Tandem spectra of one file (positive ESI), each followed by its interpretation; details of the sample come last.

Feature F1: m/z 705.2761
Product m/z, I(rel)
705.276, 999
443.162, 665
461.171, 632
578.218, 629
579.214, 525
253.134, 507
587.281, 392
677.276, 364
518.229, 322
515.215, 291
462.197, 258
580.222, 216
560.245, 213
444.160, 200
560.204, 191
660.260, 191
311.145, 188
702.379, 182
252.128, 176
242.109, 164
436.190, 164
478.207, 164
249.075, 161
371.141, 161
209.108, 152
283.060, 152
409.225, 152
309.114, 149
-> Neutral losses: CH3NO to 660.260. Eluted at 199 s.

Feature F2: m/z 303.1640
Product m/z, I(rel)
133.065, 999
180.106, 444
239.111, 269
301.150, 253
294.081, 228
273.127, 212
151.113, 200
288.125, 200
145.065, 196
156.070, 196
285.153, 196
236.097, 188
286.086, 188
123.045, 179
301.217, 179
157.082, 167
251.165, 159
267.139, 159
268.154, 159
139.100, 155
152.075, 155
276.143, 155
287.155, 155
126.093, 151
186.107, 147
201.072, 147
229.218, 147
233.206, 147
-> Neutral losses: H2O to 285.153. Eluted at 191 s.

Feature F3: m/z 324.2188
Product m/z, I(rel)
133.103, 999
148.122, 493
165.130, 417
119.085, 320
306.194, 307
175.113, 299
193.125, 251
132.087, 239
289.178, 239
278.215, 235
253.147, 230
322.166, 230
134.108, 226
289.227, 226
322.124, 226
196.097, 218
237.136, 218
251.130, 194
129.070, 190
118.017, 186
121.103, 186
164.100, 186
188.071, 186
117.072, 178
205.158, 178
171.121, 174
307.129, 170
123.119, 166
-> Neutral losses: CH2O2 to 278.215. Low-mass fragments fit 121.103 C9H13+. Eluted at 202 s.

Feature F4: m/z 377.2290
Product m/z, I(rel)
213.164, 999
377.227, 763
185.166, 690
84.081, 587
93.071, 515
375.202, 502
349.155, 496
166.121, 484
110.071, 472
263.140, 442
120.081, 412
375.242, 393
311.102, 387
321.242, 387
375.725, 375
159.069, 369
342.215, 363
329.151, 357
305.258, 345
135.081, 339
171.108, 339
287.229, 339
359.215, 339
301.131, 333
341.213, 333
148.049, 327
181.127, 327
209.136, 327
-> Best ion formula, uncertain: C17H33N2O7+. The call may need more than this one scan. Eluted at 189 s.

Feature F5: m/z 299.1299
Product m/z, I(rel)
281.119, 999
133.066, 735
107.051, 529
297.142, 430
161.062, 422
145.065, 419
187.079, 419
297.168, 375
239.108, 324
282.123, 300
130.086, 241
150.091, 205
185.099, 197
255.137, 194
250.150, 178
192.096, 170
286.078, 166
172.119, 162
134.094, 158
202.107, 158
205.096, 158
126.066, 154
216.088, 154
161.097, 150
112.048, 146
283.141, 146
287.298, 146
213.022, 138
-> Tentatively Enterolactone, O=C1OCC(Cc2cccc(O)c2)C1Cc1cccc(O)c1 (C18H18O4, [M+H]+). Eluted at 196 s.

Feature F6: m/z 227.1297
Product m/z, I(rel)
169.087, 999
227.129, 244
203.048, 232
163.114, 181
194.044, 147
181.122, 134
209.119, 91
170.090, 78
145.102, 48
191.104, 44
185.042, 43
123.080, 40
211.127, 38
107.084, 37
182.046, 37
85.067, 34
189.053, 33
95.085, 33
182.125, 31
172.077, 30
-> Best ion formula, uncertain: C12H19O4+. Eluted at 204 s.
Peak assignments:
  123.080: C8H11O+
  145.102: C11H13+ (CH6O4 lost)
  163.114: C11H15O+ (CH2O2 + H2O lost)
  169.087: C9H13O3+ (C3H6O lost)
  181.122: C11H17O2+ (CH2O2 lost)
  209.119: C12H17O3+ (H2O lost)
  227.129: precursor

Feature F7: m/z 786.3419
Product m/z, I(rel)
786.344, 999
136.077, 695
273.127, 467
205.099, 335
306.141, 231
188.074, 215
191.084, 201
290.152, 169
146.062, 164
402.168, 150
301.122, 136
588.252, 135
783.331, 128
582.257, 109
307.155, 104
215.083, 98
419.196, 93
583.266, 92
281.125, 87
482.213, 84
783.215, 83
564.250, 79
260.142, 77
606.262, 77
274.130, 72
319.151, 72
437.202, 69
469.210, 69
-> Neutral losses: C8H13NO5 to 583.266. Low-mass fragments fit 136.077 C8H10NO+. Often a marker: 136.077 (tyrosine immonium); isomers are possible. Eluted at 192 s.

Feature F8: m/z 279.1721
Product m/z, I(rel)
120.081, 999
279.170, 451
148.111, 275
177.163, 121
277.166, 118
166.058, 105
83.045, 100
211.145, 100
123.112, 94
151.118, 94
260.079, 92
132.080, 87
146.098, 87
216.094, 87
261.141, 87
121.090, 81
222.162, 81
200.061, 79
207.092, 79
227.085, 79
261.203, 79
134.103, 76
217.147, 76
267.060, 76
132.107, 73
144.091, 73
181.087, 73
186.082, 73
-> [M+H]+ of C15H22N2O3; a weak lead is Phenylalanylisoleucine, CCC(C)C(NC(=O)C(N)Cc1ccccc1)C(=O)O or something close to it. Likely class: Carboxylic acids and derivatives. This scan alone may not settle the call. Eluted at 201 s.
Peak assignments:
  120.081: C8H10N+
  132.080: C9H10N+
  146.098: C10H12N+
  177.163: C13H21+
  181.087: C10H13O3+ (C5H10N2 lost)
  211.145: C11H19N2O2+ (C4H4O lost)
  279.170: precursor

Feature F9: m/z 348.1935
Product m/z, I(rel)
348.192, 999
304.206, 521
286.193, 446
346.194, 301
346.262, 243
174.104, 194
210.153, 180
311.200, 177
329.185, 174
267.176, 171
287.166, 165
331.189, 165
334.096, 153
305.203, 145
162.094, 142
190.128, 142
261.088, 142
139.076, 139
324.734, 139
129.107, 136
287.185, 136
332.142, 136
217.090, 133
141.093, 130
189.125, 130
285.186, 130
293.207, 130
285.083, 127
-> Neutral losses: CO2 to 304.206. Low-mass fragments fit 141.093 C8H13O2+. Eluted at 199 s.

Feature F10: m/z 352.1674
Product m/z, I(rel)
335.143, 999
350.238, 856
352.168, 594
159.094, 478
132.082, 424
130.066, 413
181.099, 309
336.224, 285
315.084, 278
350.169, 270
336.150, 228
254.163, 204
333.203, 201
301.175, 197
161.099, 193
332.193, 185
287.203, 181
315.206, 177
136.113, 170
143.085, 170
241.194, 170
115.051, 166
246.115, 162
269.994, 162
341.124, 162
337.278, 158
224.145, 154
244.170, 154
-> Ion formula C20H22N3O3+; adduct and structure open. This scan alone may not settle the call. Eluted at 189 s.

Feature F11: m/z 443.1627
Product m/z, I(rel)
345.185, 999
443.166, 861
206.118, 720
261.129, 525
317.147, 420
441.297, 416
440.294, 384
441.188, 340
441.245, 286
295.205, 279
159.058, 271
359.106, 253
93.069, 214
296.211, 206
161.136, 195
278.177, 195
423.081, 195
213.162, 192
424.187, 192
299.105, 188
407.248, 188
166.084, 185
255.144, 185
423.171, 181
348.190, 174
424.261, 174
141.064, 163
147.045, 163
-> Neutral losses: H3PO4 to 345.185. Eluted at 200 s.

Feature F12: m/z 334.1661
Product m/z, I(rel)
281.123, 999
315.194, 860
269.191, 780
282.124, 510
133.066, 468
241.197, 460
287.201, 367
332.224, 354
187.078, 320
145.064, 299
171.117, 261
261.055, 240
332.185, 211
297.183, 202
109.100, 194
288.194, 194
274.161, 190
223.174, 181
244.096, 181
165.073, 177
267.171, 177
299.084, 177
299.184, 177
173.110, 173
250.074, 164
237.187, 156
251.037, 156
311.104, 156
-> Best ion formula, uncertain: C18H24NO5+. This scan alone may not settle the call. Much of the strong signal is not assigned to this ion. Eluted at 196 s.

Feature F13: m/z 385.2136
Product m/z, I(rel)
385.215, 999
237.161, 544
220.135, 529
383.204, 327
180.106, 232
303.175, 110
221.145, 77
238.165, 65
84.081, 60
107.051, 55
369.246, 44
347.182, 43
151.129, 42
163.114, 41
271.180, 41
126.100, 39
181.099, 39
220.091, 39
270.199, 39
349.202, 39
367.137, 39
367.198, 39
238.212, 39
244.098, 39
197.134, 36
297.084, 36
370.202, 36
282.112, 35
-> Best ion formula, uncertain: C22H29N2O4+. Eluted at 195 s.
Peak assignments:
  84.081: C5H10N+
  107.051: C7H7O+
  181.099: C9H13N2O2+
  197.134: C15H17+
  220.135: C13H18NO2+
  237.161: C13H21N2O2+
  244.098: C14H14NO3+
  271.180: C17H23N2O+
  282.112: C17H16NO3+
  385.215: precursor

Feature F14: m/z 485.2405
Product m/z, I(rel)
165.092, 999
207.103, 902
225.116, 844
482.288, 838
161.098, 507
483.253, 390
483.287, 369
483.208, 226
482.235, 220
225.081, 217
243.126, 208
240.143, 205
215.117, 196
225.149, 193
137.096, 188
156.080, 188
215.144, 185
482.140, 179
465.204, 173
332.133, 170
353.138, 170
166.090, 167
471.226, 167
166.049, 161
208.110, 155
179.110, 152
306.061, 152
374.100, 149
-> No confident match or formula. Eluted at 193 s.

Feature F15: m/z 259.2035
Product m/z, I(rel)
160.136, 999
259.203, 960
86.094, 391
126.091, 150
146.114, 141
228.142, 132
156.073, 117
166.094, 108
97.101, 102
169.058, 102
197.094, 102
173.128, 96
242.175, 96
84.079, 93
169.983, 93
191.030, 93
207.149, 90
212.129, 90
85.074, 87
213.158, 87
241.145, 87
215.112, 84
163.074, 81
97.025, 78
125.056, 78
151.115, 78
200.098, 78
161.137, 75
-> Ion formula C13H27N2O3+; adduct and structure open. This scan alone may not settle the call. Much of the strong signal is not assigned to this ion. Eluted at 190 s.

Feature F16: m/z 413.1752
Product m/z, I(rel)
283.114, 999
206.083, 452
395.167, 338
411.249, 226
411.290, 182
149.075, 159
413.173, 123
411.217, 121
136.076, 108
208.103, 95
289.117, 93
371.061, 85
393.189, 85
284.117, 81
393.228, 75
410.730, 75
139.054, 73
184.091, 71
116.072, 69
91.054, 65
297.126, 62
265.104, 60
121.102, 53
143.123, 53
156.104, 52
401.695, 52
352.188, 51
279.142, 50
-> Likely formula C19H28N2O6S ([M+H]+, ion C19H29N2O6S+). This scan alone may not settle the call. Eluted at 198 s.
Peak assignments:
  91.054: C7H7+
  116.072: C5H10NO2+
  121.102: C9H13+
  136.076: C8H10NO+
  149.075: C5H13N2OS+
  156.104: C8H14NO2+
  206.083: C11H12NO3+
  208.103: C8H18NO3S+
  265.104: C18H17S+
  279.142: C16H23O2S+
  289.117: C15H17N2O4+
  395.167: C19H27N2O5S+ (H2O lost)
  413.173: precursor
Chance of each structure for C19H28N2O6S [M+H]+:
  CC(C)(CO)C(O)C(=O)NCCC(=O)NCCSC(=O)Cc1ccc(O)cc1 (in silico) 17%
  not listed 83%

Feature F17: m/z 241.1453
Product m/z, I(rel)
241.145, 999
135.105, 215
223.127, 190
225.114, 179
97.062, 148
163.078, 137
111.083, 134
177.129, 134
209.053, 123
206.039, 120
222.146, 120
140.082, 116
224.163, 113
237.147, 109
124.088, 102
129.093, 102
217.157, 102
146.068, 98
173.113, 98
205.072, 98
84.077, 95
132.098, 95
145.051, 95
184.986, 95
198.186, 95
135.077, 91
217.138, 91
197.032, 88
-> Best ion formula, uncertain: C13H21O4+. This scan alone may not settle the call. Eluted at 189 s.

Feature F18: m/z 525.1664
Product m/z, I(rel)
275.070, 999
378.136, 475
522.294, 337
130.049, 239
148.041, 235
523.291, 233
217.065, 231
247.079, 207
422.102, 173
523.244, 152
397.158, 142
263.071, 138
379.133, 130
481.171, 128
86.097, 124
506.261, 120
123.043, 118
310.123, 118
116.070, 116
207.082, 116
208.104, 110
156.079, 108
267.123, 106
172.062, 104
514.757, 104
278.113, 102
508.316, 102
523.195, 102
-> Low-mass fragments fit 116.070 C5H10NO2+, 86.097 C5H12N+. Eluted at 199 s.

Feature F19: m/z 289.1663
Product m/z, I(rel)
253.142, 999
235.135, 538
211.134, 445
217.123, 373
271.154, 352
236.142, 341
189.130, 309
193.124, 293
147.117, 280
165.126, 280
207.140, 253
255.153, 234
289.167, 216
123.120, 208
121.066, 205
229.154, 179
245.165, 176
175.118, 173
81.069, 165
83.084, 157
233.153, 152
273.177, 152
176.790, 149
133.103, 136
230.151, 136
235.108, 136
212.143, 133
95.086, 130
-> Best ion formula, uncertain: C14H25O6+. Eluted at 197 s.
Peak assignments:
  81.069: C6H9+
  95.086: C7H11+
  121.066: C8H9O+
  147.117: C11H15+
  189.130: C13H17O+
  193.124: C12H17O2+ (C2H8O4 lost)
  207.140: C13H19O2+ (CH6O4 lost)
  211.134: C12H19O3+ (C2H6O3 lost)
  217.123: C14H17O2+ (H8O4 lost)
  235.135: C14H19O3+ (3 H2O lost)
  253.142: C14H21O4+ (2 H2O lost)
  271.154: C14H23O5+ (H2O lost)
  289.167: precursor

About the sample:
Organism or sample type: Mus musculus
Acquired on: maXis
Preparation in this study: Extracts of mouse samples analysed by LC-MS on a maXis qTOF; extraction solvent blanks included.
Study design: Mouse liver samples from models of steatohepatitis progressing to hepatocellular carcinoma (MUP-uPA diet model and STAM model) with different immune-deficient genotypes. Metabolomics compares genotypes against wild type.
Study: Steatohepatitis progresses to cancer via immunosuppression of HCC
